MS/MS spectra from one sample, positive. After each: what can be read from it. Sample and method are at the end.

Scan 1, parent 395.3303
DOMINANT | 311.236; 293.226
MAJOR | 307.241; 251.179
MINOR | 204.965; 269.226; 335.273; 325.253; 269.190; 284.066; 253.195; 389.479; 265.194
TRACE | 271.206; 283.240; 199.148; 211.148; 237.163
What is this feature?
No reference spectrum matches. Tentative formulas, best first: C28H43O+, score 0.60. If C28H43O+: main product ions: 335.273 C25H35+, 325.253 C23H33O+, 311.236 C22H31O+, 307.241 C23H31+, 293.226 C22H29+, 271.206 C19H27O+, 269.226 C20H29+, 269.190 C19H25O+, 265.194 C20H25+, 253.195 C19H25+, 251.179 C19H23+, 211.148 C16H19+, 199.148 C15H19+. Elutes at 1787 s.

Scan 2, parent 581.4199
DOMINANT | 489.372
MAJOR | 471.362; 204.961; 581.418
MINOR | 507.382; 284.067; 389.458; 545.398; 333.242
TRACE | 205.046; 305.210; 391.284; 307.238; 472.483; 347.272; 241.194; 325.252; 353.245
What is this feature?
Tentative composition C37H57O5+. Elutes at 1751 s.
Fragment ions: 241.194 C18H25+; 325.252 C23H33O+; 333.242 C21H33O3+; 391.284 C24H39O4+; 471.362 C34H47O+; 489.372 C34H49O2+; 545.398 C37H53O3+; 581.418 C37H57O5+ (precursor)

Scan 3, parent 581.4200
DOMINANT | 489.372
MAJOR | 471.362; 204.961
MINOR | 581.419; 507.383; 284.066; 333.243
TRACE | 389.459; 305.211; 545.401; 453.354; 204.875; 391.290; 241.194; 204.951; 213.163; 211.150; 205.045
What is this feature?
Tentative composition C37H57O5+. Elutes at 1755 s.
Fragment ions: 213.163 C16H21+; 241.194 C18H25+; 305.211 C19H29O3+; 333.243 C21H33O3+; 471.362 C34H47O+; 489.372 C34H49O2+; 507.383 C34H51O3+; 581.419 C37H57O5+ (precursor)

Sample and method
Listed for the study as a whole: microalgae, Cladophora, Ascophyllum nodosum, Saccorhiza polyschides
Mass spectrometer: LTQ Orbitrap
Study design: Comparative untargeted metabolomics of ethyl acetate extracts from seven seaweeds and many microalgal strains from a culture collection, to explore chemical diversity across algal groups. A second analysis compares strains within genera, including four Dunaliella tertiolecta strains from different environments.
Sample: material: microalgal culture extract; strain: CCAP 11-86B; extract: ethyl acetate
Study: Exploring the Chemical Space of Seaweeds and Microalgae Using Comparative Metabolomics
